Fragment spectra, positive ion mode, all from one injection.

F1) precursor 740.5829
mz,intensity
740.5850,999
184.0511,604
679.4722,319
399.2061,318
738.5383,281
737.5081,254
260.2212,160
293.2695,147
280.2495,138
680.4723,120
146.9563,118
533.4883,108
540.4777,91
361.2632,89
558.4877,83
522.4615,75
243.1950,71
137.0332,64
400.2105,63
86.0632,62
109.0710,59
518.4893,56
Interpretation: No confident formula. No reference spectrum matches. RT 9.1 min.

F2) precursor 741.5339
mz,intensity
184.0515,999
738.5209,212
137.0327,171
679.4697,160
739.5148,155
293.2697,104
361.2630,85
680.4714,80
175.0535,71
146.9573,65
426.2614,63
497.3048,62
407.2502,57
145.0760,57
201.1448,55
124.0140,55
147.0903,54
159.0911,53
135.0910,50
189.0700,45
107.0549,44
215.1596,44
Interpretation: Low-mass fragments fit 145.0760 C9H9N2+. No confident formula. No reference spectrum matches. RT 9.2 min.

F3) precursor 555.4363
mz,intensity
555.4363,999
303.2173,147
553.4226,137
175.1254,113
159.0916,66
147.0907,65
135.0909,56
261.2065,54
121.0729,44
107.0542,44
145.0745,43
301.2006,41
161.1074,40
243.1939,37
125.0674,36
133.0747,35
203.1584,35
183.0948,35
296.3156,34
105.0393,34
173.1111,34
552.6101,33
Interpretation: Low-mass fragments fit 161.1074 C10H13N2+. No confident formula. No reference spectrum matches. RT 9.4 min.

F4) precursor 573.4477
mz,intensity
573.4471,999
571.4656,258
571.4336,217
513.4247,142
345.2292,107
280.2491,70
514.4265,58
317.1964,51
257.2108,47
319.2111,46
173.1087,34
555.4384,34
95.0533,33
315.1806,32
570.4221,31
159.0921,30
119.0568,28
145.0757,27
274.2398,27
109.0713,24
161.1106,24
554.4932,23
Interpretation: Precursor loses C2H4O2 to 513.4247. Low-mass fragments fit 145.0757 C9H9N2+. No confident formula. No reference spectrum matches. RT 10.0 min.

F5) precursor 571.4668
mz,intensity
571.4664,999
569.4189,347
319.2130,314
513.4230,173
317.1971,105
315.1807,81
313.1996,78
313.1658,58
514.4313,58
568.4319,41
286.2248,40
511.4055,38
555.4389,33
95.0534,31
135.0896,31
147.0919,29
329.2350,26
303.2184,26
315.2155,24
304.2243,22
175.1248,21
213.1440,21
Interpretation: No confident formula. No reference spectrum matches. RT 10.1 min.

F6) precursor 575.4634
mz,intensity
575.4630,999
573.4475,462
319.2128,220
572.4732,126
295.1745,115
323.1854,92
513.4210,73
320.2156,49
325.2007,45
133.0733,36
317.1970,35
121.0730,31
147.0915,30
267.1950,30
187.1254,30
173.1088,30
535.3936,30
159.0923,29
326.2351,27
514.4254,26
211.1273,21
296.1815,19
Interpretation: No confident formula. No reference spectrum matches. RT 10.1 min.

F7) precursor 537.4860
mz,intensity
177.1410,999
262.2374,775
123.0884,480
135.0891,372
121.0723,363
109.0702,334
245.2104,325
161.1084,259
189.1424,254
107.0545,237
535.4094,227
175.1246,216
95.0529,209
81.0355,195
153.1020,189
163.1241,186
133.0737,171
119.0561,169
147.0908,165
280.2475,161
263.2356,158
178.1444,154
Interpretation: Low-mass fragments fit 153.1020 C8H13N2O+. No confident formula. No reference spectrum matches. RT 10.3 min.

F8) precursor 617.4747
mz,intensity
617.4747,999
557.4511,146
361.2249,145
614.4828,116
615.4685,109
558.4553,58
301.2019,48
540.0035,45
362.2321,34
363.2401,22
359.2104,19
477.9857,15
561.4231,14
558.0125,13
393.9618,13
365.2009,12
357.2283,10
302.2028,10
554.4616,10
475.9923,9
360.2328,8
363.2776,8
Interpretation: Precursor loses C2H4O2 to 557.4511. No confident formula. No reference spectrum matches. RT 10.3 min.

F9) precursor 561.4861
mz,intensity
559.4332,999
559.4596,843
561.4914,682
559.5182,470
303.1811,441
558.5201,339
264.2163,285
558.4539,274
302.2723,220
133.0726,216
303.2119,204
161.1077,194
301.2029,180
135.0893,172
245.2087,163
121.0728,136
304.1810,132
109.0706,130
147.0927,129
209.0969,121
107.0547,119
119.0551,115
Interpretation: Low-mass fragments fit 161.1077 C10H13N2+. No confident formula. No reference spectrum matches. RT 10.6 min.

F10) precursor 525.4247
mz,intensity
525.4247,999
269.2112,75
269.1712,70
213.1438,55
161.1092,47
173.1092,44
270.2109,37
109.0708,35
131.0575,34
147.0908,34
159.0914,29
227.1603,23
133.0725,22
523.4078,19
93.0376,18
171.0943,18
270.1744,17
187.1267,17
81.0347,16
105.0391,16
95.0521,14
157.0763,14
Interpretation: Low-mass fragments fit 157.0763 C10H9N2+. No confident formula. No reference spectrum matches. RT 10.8 min.

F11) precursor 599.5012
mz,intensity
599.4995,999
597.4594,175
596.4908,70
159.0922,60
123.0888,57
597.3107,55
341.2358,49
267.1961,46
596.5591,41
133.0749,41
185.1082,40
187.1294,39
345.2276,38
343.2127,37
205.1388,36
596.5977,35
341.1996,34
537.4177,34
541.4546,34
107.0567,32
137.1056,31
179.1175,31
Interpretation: No confident formula. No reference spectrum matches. RT 11.3 min.

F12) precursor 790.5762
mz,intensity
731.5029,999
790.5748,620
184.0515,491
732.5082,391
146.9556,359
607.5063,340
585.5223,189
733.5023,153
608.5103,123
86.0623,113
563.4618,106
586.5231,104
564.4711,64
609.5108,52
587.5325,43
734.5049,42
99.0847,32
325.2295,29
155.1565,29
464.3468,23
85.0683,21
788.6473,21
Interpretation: Tentative composition C46H81NO7P+. The call may need more than this one scan. (p = 0.52). RT 12.3 min.
Peak formulas, by exact mass: 790.5748 C46H81NO7P+ precursor; 733.5023 C42H72NO7P+•; 731.5029 C43H72O7P+ (loss of C3H9N); 585.5223 C39H69O3+

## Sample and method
Source: Sarcophyton glaucum
Instrument: maXis
Extract: dichloromethane-methanol (1:1)
Genotype: clade F
Material: soft coral tissue, dried
Method: C18 reverse phase, ESI positive, maXis
Latitude and longitude as deposited: 7.27 N, 134.53 E
Title: Sarcophyton coral samples from Palau
Accession: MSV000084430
